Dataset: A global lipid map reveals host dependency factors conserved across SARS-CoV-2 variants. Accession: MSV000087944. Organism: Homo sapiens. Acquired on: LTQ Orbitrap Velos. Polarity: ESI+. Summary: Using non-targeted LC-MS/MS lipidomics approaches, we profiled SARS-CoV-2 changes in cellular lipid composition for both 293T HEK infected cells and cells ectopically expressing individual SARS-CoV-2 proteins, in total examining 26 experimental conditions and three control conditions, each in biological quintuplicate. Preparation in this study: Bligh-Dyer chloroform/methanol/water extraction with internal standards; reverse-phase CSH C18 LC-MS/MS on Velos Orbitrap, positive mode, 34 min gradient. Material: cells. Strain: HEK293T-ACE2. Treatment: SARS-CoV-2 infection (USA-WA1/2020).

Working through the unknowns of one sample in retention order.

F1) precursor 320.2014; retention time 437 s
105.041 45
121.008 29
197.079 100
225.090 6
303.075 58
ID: The ion is C22H26NO+. This scan alone may not settle the call. Much of the strong signal is not assigned to this ion.

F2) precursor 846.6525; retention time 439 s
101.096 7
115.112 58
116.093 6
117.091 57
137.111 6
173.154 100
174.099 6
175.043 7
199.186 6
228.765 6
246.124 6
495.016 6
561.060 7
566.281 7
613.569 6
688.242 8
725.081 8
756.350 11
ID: By mass alone: 173.154 C10H21O2+, 117.091 C6H13O2+, 115.112 C7H15O+. No confident formula. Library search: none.

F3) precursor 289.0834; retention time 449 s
96.081 2 C6H10N+ loss of C9H7NS2
106.087 2
136.022 1 C7H6NS+ loss of C8H11NS
140.054 1 C7H10NS+ loss of C8H7NS
148.023 1 C8H6NS+ loss of C7H11NS
154.069 3 C8H12NS+ loss of C7H5NS
182.010 2 C8H8NS2+ loss of C7H9N
207.005 12 C9H7N2S2+ loss of C6H10
253.217 4
255.095 9 C15H15N2S+ loss of H2S
265.726 1
272.057 11 C15H14NS2+ loss of NH3
289.083 100 C15H17N2S2+ precursor
ID: Best ion formula, uncertain: C15H17N2S2+. Estimated probability 0.66.

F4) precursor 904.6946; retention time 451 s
91.044 5
94.934 6
101.096 7 C6H13O+
103.874 6
106.909 5
113.987 6
115.112 52 C7H15O+
117.091 61 C6H13O2+
149.932 6
158.009 7 C5H4NO5+
173.154 100 C10H21O2+
175.133 11 C9H19O3+
186.998 7
192.148 6
222.875 7
249.063 7
361.751 7
435.651 7
464.152 8
495.449 6
543.091 11
645.903 7
666.620 9
ID: Best ion formula, uncertain: C46H98NO15+. Estimated probability 0.61.
Chance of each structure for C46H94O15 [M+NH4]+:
- CCCCOCC(C)OCC(C)OCC(C)OCC(C)OCC(C)OCC(C)OCC(C)OCC(C)OCC(C)OCC(C)OCC(C)OCC(C)OCC(C)OCC(C)O, p=0.38
- CCCCOC(C)COC(C)COC(C)COC(C)COC(C)COC(C)COC(C)COC(C)COC(C)COC(C)COC(C)COC(C)COC(C)COC(C)CO, p=0.11
- none of these, p=0.51

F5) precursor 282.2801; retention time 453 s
95.086 6 C7H11+ loss of C11H25NO
97.065 2 C6H9O+ loss of C12H27N
97.101 10 C7H13+ loss of C11H23NO
100.076 5 C5H10NO+ loss of C13H26
109.101 4 C8H13+ loss of C10H23NO
111.081 3 C7H11O+ loss of C11H25N
111.117 8 C8H15+ loss of C10H21NO
114.092 8 C6H12NO+ loss of C12H24
121.101 5 C9H13+ loss of C9H23NO
123.117 3 C9H15+ loss of C9H21NO
125.096 3 C8H13O+ loss of C10H23N
125.133 3 C9H17+ loss of C9H19NO
128.107 7 C7H14NO+ loss of C11H22
135.117 6 C10H15+ loss of C8H21NO
139.112 4 C9H15O+ loss of C9H21N
142.123 5 C8H16NO+ loss of C10H20
149.133 6 C11H17+ loss of C7H19NO
153.128 2 C10H17O+ loss of C8H19N
156.139 3 C9H18NO+ loss of C9H18
163.149 4
170.155 3 C10H20NO+ loss of C8H16
177.164 3
184.170 3 C11H22NO+ loss of C7H14
198.186 2 C12H24NO+ loss of C6H12
212.202 3 C13H26NO+ loss of C5H10
247.243 23 C18H31+ loss of H2O + NH3
265.253 23 C18H33O+ loss of NH3
282.280 100 C18H36NO+ precursor
ID: Tentatively the lipid FA 18:1 amide (C18H35NO, [M+H]+). Estimated probability 0.61.

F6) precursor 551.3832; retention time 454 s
104.107 2
146.982 100
346.335 53 C23H42N2+•
368.316 5 C22H42NO3+ loss of C10H10NNaO
492.310 99 C29H43NNaO4+ loss of C3H9N
551.383 24 C32H52N2NaO4+ precursor
ID: Best ion formula, uncertain: C32H52N2NaO4+. This ion alone may not settle the call. Estimated probability 0.61.

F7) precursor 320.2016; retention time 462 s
105.070 100 C8H9+
160.048 3
195.077 3
197.951 35
219.819 3
219.941 3
262.138 3
280.968 3
292.367 3
302.038 3
320.203 39 C22H26NO+ precursor
ID: Best ion formula, uncertain: C22H26NO+. This scan alone may not settle the call. Estimated probability 0.77.

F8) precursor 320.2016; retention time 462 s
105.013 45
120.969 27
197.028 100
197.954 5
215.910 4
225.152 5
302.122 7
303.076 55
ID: Best ion formula, uncertain: C22H26NO+. This scan alone may not settle the call. Much of the strong signal is not assigned to this ion.

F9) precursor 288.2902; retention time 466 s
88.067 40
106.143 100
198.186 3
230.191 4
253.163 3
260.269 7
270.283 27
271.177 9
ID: Best ion formula, uncertain: C17H38NO2+. Much of the strong signal is not assigned to this ion.

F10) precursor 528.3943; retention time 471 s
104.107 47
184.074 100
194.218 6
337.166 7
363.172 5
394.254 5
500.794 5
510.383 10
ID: Precursor loses H2O to 510.383. By mass alone: 104.107 C5H14NO+. Commonly read as 104.107 (choline), though other structures fit. No confident formula. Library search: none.

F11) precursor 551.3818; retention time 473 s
104.107 53 C5H14NO+
146.982 7
346.335 3
492.310 100 C29H43NNaO4+ loss of C3H9N
551.383 12 C32H52N2NaO4+ precursor
ID: Best ion formula, uncertain: C32H52N2NaO4+. This ion alone may not settle the call. Estimated probability 0.52.

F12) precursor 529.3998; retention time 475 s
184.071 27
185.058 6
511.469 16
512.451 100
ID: Best ion formula, uncertain: C32H53N2O4+. This scan alone may not settle the call. Much of the strong signal is not assigned to this ion.

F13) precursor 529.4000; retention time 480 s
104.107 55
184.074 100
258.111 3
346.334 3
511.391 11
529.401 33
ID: Precursor loses H2O to 511.391. Ranked ion formulas (unconfirmed): C32H53N2O4+, score 0.73. Top candidate: [M+H]+ of C32H52N2O4. Assuming C32H53N2O4+: fragments: 511.391 C32H51N2O3+, 104.107 C5H14NO+. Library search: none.

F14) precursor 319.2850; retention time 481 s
107.070 13 C4H11O3+
111.117 9 C8H15+
117.068 6
133.086 72
151.097 100 C6H15O4+ loss of C12H24
157.035 6
199.001 6
202.859 5
209.974 5
214.132 6
ID: Likely formula C18H38O4 ([M+H]+, ion C18H39O4+). Class: Organooxygen compounds. Estimated probability 0.97.
Chance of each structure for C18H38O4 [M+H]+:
- Triethylene Glycol Monododecyl Ether, CCCCCCCCCCCCOCCOCCOCCO, p=0.30
- none of these, p=0.70

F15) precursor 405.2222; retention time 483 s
105.070 19 C8H9+
249.128 12 C18H17O+ loss of C12H12
327.175 100 C24H23O+ loss of C6H6
405.222 9 C30H29O+ precursor
ID: Best ion formula, uncertain: C30H29O+. Estimated probability 0.67.

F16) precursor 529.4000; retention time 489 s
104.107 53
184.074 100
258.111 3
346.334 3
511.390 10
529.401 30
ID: Precursor loses H2O to 511.390. Ranked ion formulas (unconfirmed): C32H53N2O4+, score 0.83. Top candidate: [M+H]+ of C32H52N2O4. Assuming C32H53N2O4+: assigned ions: 511.390 C32H51N2O3+, 104.107 C5H14NO+. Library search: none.

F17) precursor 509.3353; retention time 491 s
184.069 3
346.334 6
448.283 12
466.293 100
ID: Ranked ion formulas (unconfirmed): C24H50N2O7P+, score 0.08. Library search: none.

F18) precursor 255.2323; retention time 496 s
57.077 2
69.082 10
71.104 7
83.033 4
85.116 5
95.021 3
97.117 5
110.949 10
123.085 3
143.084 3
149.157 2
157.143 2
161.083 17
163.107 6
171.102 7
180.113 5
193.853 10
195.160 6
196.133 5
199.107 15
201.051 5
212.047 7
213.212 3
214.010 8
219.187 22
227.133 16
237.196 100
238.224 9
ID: Best ion formula, uncertain: C16H31O2+. This scan alone may not settle the call. Much of the strong signal is not assigned to this ion.

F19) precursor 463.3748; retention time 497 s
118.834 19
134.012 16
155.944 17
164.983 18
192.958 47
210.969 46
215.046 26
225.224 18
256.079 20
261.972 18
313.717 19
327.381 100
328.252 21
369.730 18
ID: Best ion formula, uncertain: C24H51N2O6+. This ion alone may not settle the call. Much of the strong signal is not assigned to this ion.
